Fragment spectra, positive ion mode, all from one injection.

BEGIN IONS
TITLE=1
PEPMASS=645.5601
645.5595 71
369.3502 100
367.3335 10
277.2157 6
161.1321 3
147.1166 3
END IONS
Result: A weak lead: CE 18:4, C45H72O2, [M+H]+. Confidence 0.60. Retention 8.9 min.
Peaks: m/z 645.5595 precursor; m/z 369.3502 C27H45+; m/z 277.2157 C18H29O2+

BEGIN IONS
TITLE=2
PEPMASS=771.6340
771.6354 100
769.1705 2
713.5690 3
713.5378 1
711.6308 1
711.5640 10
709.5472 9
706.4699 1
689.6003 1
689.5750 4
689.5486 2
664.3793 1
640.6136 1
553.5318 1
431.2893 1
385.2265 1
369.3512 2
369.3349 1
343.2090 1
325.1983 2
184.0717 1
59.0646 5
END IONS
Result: Best ion formula, uncertain: C51H83N2O3+. This ion alone may not settle the call. Retention 9.1 min.

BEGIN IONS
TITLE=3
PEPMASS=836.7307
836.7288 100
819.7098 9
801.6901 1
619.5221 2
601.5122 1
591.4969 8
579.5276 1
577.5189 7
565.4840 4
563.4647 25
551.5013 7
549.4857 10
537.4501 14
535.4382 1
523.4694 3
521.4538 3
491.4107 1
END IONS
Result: C51H98NO7+; most likely C51H94O7 as [M+NH4]+. No structure assigned. Likely class: Glycerolipids. Confidence 0.98. Retention 9.2 min.
Peaks: m/z 836.7288 precursor; m/z 819.7098 C51H95O7+; m/z 591.4969 C37H67O5+; m/z 577.5189 C37H69O4+; m/z 565.4840 C35H65O5+; m/z 563.4647 C35H63O5+; m/z 551.5013 C35H67O4+; m/z 549.4857 C35H65O4+; m/z 537.4501 C33H61O5+; m/z 535.4382 C33H59O5+; m/z 523.4694 C33H63O4+; m/z 521.4538 C33H61O4+

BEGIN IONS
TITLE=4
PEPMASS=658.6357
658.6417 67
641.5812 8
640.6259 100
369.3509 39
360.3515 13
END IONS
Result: Precursor loses H2O to 640.6259. Tentative formulas, best first: C40H84NO5+ (score 0.39, explains 42%). Retention 9.2 min.

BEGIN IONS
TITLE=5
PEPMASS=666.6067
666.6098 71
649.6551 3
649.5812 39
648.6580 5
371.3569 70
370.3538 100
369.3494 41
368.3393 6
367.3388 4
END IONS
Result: Best ion formula, uncertain: C45H78NO2+. The selected precursor is its M+2 isotope peak. Retention 9.2 min.

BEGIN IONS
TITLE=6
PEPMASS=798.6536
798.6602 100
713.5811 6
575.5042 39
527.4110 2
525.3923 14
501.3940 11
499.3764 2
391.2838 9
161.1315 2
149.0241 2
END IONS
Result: Best ion formula, uncertain: C50H88NO6+. Retention 9.3 min.
Peaks: m/z 798.6602 precursor; m/z 575.5042 C37H67O4+; m/z 527.4110 C34H55O4+; m/z 525.3923 C34H53O4+; m/z 501.3940 C32H53O4+; m/z 499.3764 C32H51O4+; m/z 391.2838 C24H39O4+; m/z 149.0241 C8H5O3+

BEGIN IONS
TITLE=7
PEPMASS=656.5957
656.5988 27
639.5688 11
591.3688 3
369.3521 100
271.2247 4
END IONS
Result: C43H78NO3+; most likely C43H74O3 as [M+NH4]+. No structure assigned. Likely class: Steroids and steroid derivatives. Confidence 0.76. Retention 9.4 min.
Peaks: m/z 656.5988 precursor; m/z 639.5688 C43H75O3+; m/z 369.3521 C27H45+

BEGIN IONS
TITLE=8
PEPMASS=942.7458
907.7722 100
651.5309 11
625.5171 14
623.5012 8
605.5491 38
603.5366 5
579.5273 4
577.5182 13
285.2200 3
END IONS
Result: Best ion formula, uncertain: C61H98NO6+. The selected precursor is its M+2 isotope peak. Retention 9.5 min.

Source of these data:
Run type: pooled QC
Data set: Metabolomics Workbench ST000819 - GNPS - Looking for changes in lipid levels with knock out of ACADM (shACADM) (part II)
